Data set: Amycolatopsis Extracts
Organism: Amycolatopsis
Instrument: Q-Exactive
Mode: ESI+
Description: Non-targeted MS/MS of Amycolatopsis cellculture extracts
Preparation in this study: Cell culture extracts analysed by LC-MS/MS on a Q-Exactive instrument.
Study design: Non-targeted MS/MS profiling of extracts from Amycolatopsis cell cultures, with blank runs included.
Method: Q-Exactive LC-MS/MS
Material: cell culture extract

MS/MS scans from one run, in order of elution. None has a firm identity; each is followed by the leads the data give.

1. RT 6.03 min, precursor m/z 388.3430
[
129.0547   999 C6H9O3+
147.0653   761 C6H11O4+
111.0441   593 C6H7O2+
101.0597   410 C5H9O2+
89.0598   308
133.0860   227
370.3148   112
318.3138   100
343.3037   59
371.2289   58
105.0696   57 C8H9+
116.0529   55
332.2581   54
286.2282   47
83.0493   46 C5H7O+
262.2532   42
208.1695   40 C13H22NO+
259.1908   39
241.1803   39
181.1591   38
236.1284   36
163.1485   36
]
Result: Likely Di(2-ethylhexyl) adipate, CCCCC(CC)COC(=O)CCCCC(=O)OCC(CC)CCCC (C22H42O4, [M+NH4]+). Likely class: Fatty Acyls. A better scan would help confirm this. (p = 0.86).
Possible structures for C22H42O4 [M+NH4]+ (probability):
Di(2-ethylhexyl) adipate, CCCCC(CC)COC(=O)CCCCC(=O)OCC(CC)CCCC 0.86
other 0.14

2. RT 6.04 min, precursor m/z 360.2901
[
360.2900   999 C23H38NO2+ (precursor)
229.1953   372 C17H25+
187.1484   284 C14H19+
173.1325   183 C13H17+
175.1482   169 C13H19+
91.0544   160 C7H7+
145.1014   135 C11H13+
268.2989   112
216.1753   98 C15H22N+
198.1491   96 C11H20NO2+
159.1168   96 C12H15+
201.1638   89 C15H21+
86.0965   87 C5H12N+
109.1011   85 C8H13+
103.0393   76
147.1173   74 C11H15+
95.0857   72 C7H11+
163.1488   62 C12H19+
151.1483   61 C11H19+
81.0701   54 C6H9+
219.2119   52 C16H27+
304.2277   48 C19H30NO2+ loss of C4H8
]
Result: Tentative composition C23H38NO2+. (p = 0.60)

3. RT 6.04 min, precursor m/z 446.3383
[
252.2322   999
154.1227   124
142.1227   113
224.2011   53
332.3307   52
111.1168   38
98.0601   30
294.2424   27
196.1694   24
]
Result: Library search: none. Formula candidates: C26H44N3O3+ (100% of fragment height). Top candidate: [M+H]+ of C26H43N3O3. Assuming C26H44N3O3+: fragment formulas: 332.3307 C23H42N+, 252.2322 C16H30NO+, 224.2011 C14H26NO+, 154.1227 C9H16NO+, 142.1227 C8H16NO+.
